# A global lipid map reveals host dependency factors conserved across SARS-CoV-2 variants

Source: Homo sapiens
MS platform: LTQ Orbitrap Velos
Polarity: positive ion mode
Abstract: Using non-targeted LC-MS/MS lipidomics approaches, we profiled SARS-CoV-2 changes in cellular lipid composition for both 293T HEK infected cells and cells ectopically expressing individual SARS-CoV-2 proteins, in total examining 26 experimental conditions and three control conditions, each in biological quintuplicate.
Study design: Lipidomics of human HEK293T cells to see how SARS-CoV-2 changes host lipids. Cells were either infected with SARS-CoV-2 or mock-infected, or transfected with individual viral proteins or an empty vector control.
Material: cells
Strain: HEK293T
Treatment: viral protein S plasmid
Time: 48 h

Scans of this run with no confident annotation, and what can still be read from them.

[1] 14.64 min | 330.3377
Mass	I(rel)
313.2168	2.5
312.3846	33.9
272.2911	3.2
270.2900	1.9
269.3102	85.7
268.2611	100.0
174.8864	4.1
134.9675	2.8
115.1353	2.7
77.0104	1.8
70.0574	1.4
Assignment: Best ion formula, uncertain: C20H44NO2+. This scan alone may not settle the call.

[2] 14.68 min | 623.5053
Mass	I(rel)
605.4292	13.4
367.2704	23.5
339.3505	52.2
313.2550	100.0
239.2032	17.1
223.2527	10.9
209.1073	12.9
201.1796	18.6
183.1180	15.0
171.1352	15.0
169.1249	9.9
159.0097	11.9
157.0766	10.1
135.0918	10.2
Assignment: Ion formula C41H67O4+; adduct and structure open. This scan alone may not settle the call. Some main peaks are unassigned, so the spectrum may be mixed.

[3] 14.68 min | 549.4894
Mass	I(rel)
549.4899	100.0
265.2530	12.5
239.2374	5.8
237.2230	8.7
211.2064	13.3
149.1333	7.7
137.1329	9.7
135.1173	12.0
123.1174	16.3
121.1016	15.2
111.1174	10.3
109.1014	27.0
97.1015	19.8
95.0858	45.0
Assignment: Ion C35H65O4+, likely [M+H-H2O]+ of C35H66O5; structure open.
Peak formulas, by exact mass: m/z 549.4899 C35H65O4+ (precursor); m/z 265.2530 C18H33O+; m/z 239.2374 C16H31O+; m/z 237.2230 C16H29O+; m/z 211.2064 C14H27O+; m/z 149.1333 C11H17+; m/z 137.1329 C10H17+; m/z 135.1173 C10H15+; m/z 123.1174 C9H15+; m/z 121.1016 C9H13+; m/z 111.1174 C8H15+; m/z 109.1014 C8H13+; m/z 97.1015 C7H13+; m/z 95.0858 C7H11+
